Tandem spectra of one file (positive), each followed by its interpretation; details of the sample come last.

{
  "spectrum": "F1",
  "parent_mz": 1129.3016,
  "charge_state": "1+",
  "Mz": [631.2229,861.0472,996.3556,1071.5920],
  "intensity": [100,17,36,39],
  "assignment": ["C28H39O16+","","",""]
}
[2M+H]+ of C26H28O14; a weak lead is Apiin, O=c1cc(-c2ccc(O)cc2)oc2cc(OC3OC(CO)C(O)C(O)C3OC3OCC(O)(CO)C3O)cc(O)c12 or something close to it. This ion alone may not settle the call. Estimated probability 0.65. Observed at 45.9 min. Collision energy 35.

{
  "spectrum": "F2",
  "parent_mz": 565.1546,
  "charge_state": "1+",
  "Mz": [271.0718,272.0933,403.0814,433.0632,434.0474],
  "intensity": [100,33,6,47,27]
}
Best ion formula, uncertain: C26H29O14+. This scan alone may not settle the call. Some main peaks are unassigned, so the spectrum may be mixed. Observed at 46.3 min. Collision energy 35.

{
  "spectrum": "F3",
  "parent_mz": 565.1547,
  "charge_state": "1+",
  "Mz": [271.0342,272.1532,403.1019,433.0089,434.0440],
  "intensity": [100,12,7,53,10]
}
Best ion formula, uncertain: C26H29O14+. This scan alone may not settle the call. Some main peaks are unassigned, so the spectrum may be mixed. Observed at 46.4 min. Collision energy 35.

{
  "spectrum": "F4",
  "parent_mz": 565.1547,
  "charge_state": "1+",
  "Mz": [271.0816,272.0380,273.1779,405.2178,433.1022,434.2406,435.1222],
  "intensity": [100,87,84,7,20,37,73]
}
Best ion formula, uncertain: C26H29O14+. This scan alone may not settle the call. Some main peaks are unassigned, so the spectrum may be mixed. Observed at 46.4 min. Collision energy 35.

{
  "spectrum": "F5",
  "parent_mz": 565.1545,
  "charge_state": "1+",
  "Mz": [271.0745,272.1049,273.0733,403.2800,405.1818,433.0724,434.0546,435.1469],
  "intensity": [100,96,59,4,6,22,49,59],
  "assignment": ["C19H11O2+","C16H16O4+•","","","","","",""]
}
Best ion formula, uncertain: C26H29O14+. This scan alone may not settle the call. Estimated probability 0.71. Observed at 46.4 min. Collision energy 35.

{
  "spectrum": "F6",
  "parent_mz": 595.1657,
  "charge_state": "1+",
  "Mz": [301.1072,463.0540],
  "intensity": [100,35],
  "assignment": ["C17H17O5+",""]
}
Best ion formula, uncertain: C27H31O15+. This scan alone may not settle the call. Estimated probability 0.90. Observed at 46.4 min. Collision energy 35.

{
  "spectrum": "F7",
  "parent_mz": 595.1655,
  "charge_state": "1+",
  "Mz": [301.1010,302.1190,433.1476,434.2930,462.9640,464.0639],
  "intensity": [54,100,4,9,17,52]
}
Best ion formula, uncertain: C27H31O15+. Observed at 46.4 min. Collision energy 35.

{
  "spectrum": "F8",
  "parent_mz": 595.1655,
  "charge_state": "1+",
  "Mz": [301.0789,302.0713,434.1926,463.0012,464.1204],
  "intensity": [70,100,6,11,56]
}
Best ion formula, uncertain: C27H31O15+. This scan alone may not settle the call. Observed at 46.5 min. Collision energy 35.

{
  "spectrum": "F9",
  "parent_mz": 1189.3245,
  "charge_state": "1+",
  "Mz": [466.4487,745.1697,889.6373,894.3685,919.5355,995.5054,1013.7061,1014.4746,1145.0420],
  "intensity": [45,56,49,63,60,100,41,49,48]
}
Best ion formula, uncertain: C54H61O30+. This scan alone may not settle the call. Some main peaks are unassigned, so the spectrum may be mixed. Observed at 46.5 min. Collision energy 35.

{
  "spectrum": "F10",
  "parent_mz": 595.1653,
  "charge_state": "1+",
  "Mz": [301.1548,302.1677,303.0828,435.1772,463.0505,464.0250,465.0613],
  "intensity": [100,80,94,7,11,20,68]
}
Best ion formula, uncertain: C27H31O15+. This scan alone may not settle the call. Observed at 46.5 min. Collision energy 35.

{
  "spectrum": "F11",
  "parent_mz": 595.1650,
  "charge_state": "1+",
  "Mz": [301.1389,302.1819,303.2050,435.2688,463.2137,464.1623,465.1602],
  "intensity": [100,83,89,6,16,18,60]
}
Best ion formula, uncertain: C27H31O15+. This scan alone may not settle the call. Some main peaks are unassigned, so the spectrum may be mixed. Observed at 46.5 min. Collision energy 35.

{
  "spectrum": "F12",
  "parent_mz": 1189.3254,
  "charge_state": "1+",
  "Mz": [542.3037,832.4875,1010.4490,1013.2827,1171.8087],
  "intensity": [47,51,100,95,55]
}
Best ion formula, uncertain: C54H61O30+. This scan alone may not settle the call. Some main peaks are unassigned, so the spectrum may be mixed. Observed at 46.5 min. Collision energy 35.

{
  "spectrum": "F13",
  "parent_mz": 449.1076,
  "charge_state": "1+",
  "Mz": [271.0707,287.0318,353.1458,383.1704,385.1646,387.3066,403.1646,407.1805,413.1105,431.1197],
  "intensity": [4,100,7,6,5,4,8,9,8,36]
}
Best ion formula, uncertain: C21H21O11+. This scan alone may not settle the call. Observed at 46.6 min. Collision energy 35.

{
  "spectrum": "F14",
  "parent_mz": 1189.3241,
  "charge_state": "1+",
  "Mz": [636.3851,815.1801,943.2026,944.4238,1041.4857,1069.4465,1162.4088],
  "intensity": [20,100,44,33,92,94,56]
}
Best ion formula, uncertain: C54H61O30+. This scan alone may not settle the call. Some main peaks are unassigned, so the spectrum may be mixed. Observed at 46.6 min. Collision energy 35.

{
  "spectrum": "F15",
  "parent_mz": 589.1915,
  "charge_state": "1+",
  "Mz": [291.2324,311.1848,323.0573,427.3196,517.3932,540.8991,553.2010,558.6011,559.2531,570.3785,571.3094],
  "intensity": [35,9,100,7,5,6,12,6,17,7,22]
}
Best ion formula, uncertain: C29H33O13+. Observed at 46.7 min. Collision energy 35.

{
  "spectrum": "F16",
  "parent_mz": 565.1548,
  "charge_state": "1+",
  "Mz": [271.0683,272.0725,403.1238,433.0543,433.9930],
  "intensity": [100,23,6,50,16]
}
Ion formula C26H29O14+; adduct and structure open. This scan alone may not settle the call. Observed at 46.9 min. Collision energy 35.

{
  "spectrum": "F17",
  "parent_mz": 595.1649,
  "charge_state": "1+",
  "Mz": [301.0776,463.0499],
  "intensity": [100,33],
  "assignment": ["C9H17O11+","C20H15O13+"]
}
Best ion formula, uncertain: C27H31O15+. Estimated probability 0.59. Observed at 46.9 min. Collision energy 35.

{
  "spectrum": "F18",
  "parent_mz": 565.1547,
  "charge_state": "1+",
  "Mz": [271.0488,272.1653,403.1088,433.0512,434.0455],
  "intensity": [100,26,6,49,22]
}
Ion formula C26H29O14+; adduct and structure open. This scan alone may not settle the call. Some main peaks are unassigned, so the spectrum may be mixed. Observed at 46.9 min. Collision energy 35.

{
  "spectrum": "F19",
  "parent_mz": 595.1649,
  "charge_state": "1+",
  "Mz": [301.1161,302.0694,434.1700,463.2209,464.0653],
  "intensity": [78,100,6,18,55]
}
Ion formula C27H31O15+; adduct and structure open. This scan alone may not settle the call. Some main peaks are unassigned, so the spectrum may be mixed. Observed at 47.0 min. Collision energy 35.

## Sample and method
Listed for the study as a whole: Petroselinum crispum, blank sample
Acquired on: LTQ-FT (Thermo Fisher Scientific)
Sample: treatment: greenhouse grown, 15N labeled; organism: Petroselinum crispum; cultivar: Paramount
Title: LC-MS analysis of parsley
